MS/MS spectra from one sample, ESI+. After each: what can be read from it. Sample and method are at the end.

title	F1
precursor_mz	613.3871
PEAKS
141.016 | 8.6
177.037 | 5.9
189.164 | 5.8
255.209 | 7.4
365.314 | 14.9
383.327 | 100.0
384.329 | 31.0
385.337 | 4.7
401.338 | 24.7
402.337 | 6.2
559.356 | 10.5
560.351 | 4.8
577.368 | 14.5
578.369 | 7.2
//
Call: Losses from the precursor: 2 H2O to 577.368, 3 H2O to 559.356. No confident formula. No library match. RT = 4.8 min

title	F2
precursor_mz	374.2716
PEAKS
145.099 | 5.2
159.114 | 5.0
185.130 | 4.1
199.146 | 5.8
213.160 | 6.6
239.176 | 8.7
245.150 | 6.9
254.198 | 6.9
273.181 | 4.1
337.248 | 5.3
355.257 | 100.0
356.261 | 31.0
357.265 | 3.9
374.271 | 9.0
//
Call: Tentative composition C23H36NO3+. This scan alone may not settle the call. Much of the strong signal is not assigned to this ion. RT = 4.6 min

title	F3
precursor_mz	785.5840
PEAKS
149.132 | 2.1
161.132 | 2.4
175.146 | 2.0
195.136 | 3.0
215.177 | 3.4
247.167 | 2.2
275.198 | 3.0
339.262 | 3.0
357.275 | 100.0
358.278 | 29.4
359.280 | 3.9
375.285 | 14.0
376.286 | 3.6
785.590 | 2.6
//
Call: Tentative composition C48H79O8+. What was isolated is the M+2 isotope of that ion. RT = 5.2 min

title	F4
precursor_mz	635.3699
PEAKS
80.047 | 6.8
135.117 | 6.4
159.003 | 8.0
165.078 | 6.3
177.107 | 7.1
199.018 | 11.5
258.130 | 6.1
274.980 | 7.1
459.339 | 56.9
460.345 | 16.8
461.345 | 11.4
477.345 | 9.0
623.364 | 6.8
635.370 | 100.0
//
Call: Losses from the precursor: C6H8O6 to 459.339. Fragments with one fitting formula: 135.117 C10H15+. No confident formula. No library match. RT = 4.8 min

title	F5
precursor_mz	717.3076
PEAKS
240.122 | 2.8
271.141 | 3.6
272.147 | 2.2
287.131 | 3.7
299.135 | 100.0
300.136 | 12.0
405.280 | 2.0
431.178 | 22.1
432.176 | 6.3 "C21H26N3O7+"
433.192 | 2.5
585.263 | 13.0
586.267 | 6.5
715.277 | 1.9
717.317 | 2.5 "C38H45N4O10+ precursor"
//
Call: Tentative composition C38H45N4O10+. This scan alone may not settle the call. Estimated probability 0.71. RT = 5.0 min.
Chance of each structure for C38H44N4O10 [M+H]+: 0.25 C=CC1=C(C)C(=Cc2[nH]c(Cc3[nH]c(C=C4NC(=O)C(C)=C4C=C)c(C)c3CCC(=O)O)c(CCC(=O)OC3OCC(O)C(O)C3O)c2C)NC1=O; 0.75 none of these

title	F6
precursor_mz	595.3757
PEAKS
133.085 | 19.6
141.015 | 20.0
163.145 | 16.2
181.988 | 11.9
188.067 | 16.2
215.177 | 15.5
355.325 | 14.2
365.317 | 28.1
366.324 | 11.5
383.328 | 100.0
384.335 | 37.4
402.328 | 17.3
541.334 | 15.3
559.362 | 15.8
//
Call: No confident formula. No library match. RT = 4.8 min

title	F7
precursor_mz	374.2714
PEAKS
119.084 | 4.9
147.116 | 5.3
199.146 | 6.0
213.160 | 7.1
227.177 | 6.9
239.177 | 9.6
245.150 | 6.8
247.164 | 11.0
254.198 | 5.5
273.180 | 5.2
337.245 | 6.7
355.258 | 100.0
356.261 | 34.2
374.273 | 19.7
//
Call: Tentative composition C23H36NO3+. This scan alone may not settle the call. RT = 4.5 min

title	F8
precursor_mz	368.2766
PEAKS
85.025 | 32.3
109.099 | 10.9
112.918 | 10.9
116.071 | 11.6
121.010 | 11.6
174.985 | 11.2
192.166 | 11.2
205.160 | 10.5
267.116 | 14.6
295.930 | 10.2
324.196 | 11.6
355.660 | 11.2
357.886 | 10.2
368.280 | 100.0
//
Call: Tentative composition C21H38NO4+. This scan alone may not settle the call. RT = 4.9 min

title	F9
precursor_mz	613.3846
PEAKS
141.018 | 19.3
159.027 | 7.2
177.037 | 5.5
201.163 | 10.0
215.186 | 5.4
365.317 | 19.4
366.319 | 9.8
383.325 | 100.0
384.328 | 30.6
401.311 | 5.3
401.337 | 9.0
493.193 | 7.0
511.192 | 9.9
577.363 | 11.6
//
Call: Losses from the precursor: 2 H2O to 577.363. No confident formula. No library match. RT = 4.8 min

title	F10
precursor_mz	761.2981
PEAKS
239.116 | 21.6
240.128 | 10.1
241.128 | 19.0
271.138 | 12.1
297.121 | 30.2
299.135 | 100.0
300.137 | 11.3
301.102 | 7.9
301.142 | 11.9
363.966 | 8.1
475.162 | 83.7
476.166 | 41.1
585.261 | 8.3 "C34H37N2O7+"
759.283 | 13.9
//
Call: Tentative composition C39H45N4O12+. This scan alone may not settle the call. Estimated probability 0.72. RT = 4.9 min.
Chance of each structure for C39H44N4O12 [M+H]+: 0.14 Bilirubin glucuronide, C=CC1=C(C)C(=Cc2[nH]c(Cc3[nH]c(C=C4NC(=O)C(C)=C4C=C)c(C)c3CCC(=O)O)c(CCC(=O)OC3OC(C(=O)O)C(O)C(O)C3O)c2C)NC1=O; 0.09 mono(glucosyluronic acid)bilirubin, C=CC1=C(C)C(=Cc2[nH]c(Cc3[nH]c(C=C4NC(=O)C(C)=C4C=C)c(C)c3CCC(=O)OC3OC(C(=O)O)C(O)C(O)C3O)c(CCC(=O)O)c2C)NC1=O; 0.04 C=CC1=C(C)C(=Cc2[nH]c(Cc3[nH]c(C=C4NC(=O)C(C)=C4C=C)c(C)c3CCC(=O)O)c(CCC(=O)OC3C(O)OC(C(=O)O)C(O)C3O)c2C)NC1=O; 0.03 C=CC1=C(C)C(=CC2=NC(Cc3[nH]c(C=C4NC(=O)C(C)=C4C=C)c(C)c3CCC(=O)OC3OC(C(=O)O)C(O)C(O)C3O)C(CCC(=O)O)=C2C)NC1=O; 0.70 none of these

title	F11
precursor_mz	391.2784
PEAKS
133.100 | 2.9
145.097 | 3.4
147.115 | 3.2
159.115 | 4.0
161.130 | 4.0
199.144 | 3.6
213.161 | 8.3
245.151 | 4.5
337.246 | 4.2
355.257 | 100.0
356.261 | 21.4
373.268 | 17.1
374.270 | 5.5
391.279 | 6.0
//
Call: Losses from the precursor: H2O to 373.268, 2 H2O to 355.257. Ranked ion formulas (unconfirmed): C19H39N2O6+ 0.18. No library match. RT = 4.5 min

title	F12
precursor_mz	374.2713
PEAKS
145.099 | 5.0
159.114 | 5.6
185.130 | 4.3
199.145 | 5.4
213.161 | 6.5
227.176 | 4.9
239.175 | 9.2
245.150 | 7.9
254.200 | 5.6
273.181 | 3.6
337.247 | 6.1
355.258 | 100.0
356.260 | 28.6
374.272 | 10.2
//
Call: Tentative composition C23H36NO3+. This scan alone may not settle the call. Much of the strong signal is not assigned to this ion. RT = 4.5 min

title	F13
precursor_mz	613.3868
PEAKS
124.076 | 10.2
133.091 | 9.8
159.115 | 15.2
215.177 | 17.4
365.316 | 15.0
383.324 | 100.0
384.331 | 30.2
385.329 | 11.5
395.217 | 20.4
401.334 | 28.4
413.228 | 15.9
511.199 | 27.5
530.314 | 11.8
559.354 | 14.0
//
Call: Losses from the precursor: 3 H2O to 559.354. Fragments with one fitting formula: 124.076 C7H10NO+. No confident formula. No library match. RT = 4.6 min

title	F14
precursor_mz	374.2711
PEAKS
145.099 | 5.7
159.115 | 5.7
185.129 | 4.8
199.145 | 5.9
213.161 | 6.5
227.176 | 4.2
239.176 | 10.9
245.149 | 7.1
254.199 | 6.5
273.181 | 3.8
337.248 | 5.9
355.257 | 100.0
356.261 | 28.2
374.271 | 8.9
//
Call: Tentative composition C23H36NO3+. This scan alone may not settle the call. Much of the strong signal is not assigned to this ion. RT = 4.5 min

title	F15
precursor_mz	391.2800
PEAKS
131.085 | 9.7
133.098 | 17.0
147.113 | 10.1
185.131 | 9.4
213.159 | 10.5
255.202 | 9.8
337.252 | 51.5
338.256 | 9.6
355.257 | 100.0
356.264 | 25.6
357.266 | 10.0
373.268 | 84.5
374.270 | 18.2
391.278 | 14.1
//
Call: Losses from the precursor: H2O to 373.268, 2 H2O to 355.257. Fragments with one fitting formula: 147.113 C6H15N2O2+. No confident formula. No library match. RT = 4.9 min

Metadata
Sample origin: Homo sapiens
Mass spectrometer: impact
Preparation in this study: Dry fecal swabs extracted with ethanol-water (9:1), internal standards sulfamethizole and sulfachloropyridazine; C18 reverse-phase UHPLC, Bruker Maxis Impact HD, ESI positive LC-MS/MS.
Time: day 2
Extract: ethanol-water (9:1)
Material: feces
Clinical group: healthy
Method: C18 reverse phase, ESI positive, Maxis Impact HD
Project: Malawi Legume Study
Accession: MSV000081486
